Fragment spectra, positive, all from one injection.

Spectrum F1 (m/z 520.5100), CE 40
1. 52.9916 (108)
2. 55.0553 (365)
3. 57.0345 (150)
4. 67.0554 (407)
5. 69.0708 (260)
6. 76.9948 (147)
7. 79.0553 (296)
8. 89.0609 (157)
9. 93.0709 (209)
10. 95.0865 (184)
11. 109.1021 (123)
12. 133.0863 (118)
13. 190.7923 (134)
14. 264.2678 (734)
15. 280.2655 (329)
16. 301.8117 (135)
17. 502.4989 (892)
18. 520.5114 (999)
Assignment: The ion is C34H66NO2+. (p = 0.99). RT = 0 s.
Peak formulas, by exact mass: 520.5114 precursor; 280.2655 C18H34NO+; 109.1021 C8H13+; 95.0865 C7H11+; 93.0709 C7H9+; 79.0553 C6H7+; 69.0708 C5H9+; 67.0554 C5H7+; 57.0345 C3H5O+; 55.0553 C4H7+

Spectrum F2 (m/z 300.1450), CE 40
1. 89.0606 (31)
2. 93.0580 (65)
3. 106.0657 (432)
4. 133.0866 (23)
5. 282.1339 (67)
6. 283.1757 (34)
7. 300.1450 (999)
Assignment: Candidate ion formulas, none certain: C14H22NO6+ (score 0.77, explains 74%). The first would be C14H21NO6 as [M+H]+. If C14H22NO6+: fragments: 133.0866 C6H13O3+, 106.0657 C7H8N+, 89.0606 C4H9O2+. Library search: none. RT = 1 s

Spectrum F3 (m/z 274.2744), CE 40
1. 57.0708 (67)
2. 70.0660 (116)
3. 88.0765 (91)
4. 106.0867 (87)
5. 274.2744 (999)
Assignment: Tentatively Lauryldiethanolamine, CCCCCCCCCCCCN(CCO)CCO or a related isomer (C16H35NO2, [M+H]+). (p = 0.52). RT = 1 s.
Peak formulas, by exact mass: 274.2744 precursor; 106.0867 C4H12NO2+; 88.0765 C4H10NO+; 70.0660 C4H8N+; 57.0708 C4H9+
Candidates, with the chance of each: Palmitic acid, CCCCCCCCCCCCCCCC(=O)O as [M+NH4]+ 0.30; Lauryldiethanolamine, CCCCCCCCCCCCN(CCO)CCO as [M+H]+ 0.30; Methyl pentadecanoate, CCCCCCCCCCCCCCC(=O)OC as [M+NH4]+ 0.03; something else 0.37

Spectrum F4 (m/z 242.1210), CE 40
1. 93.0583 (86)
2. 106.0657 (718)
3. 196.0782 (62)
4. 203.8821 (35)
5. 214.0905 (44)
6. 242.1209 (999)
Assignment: Candidate ion formulas, none certain: C12H20NO2S+ (score 0.90, explains 76%). The first would be C12H19NO2S as [M+H]+. If C12H20NO2S+: main product ions: 214.0905 C10H16NO2S+, 106.0657 C7H8N+. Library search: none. RT = 1 s

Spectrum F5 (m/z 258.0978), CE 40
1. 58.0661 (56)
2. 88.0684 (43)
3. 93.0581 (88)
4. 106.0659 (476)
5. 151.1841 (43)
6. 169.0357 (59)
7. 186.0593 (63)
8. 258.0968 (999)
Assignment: By mass alone: 106.0659 C7H8N+. Candidate ion formulas, none certain: C11H16NO6+ (score 0.13, explains 46%). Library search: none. RT = 2 s

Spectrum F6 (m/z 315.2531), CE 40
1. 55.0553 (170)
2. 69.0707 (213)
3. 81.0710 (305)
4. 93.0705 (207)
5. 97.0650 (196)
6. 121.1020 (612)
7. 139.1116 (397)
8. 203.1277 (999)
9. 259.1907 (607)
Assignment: [M+H]+ of C18H34O4, probably Dibutyl sebacate, CCCCOC(=O)CCCCCCCCC(=O)OCCCC. RT = 4 s

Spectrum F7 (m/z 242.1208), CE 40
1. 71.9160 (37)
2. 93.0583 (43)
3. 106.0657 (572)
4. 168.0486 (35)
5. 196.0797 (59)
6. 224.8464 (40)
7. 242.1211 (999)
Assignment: Tentative composition C12H20NO2S+. This scan alone may not settle the call. (p = 0.79). RT = 5 s.
Peak formulas, by exact mass: 242.1211 precursor; 196.0797 C10H14NOS+ (C2H6O lost); 168.0486 C8H10NOS+ (C4H10O lost); 106.0657 C7H8N+

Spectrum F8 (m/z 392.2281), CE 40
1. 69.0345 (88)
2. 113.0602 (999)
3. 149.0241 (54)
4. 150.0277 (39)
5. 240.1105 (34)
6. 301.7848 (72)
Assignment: [M+NH4]+ of C18H30O8; best candidate, uncertain: C=C(C)C(=O)OCCOCCOCCOCCOCCOC(=O)C(=C)C. (p = 0.68). RT = 5 s.
Peak formulas, by exact mass: 149.0241 C8H5O3+; 113.0602 C6H9O2+; 69.0345 C4H5O+
Candidates for C18H30O8 [M+NH4]+, with the chance of each: C=C(C)C(=O)OCCOCCOCCOCCOCCOC(=O)C(=C)C 0.68; something else 0.32

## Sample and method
Organism: Homo sapiens
MS platform: Thermo Q Exactive HF hybrid Orbitrap
Treatment: mock infection (DMEM only)
Strain: A549
Time: 4 days
Material: A549 cells
Study: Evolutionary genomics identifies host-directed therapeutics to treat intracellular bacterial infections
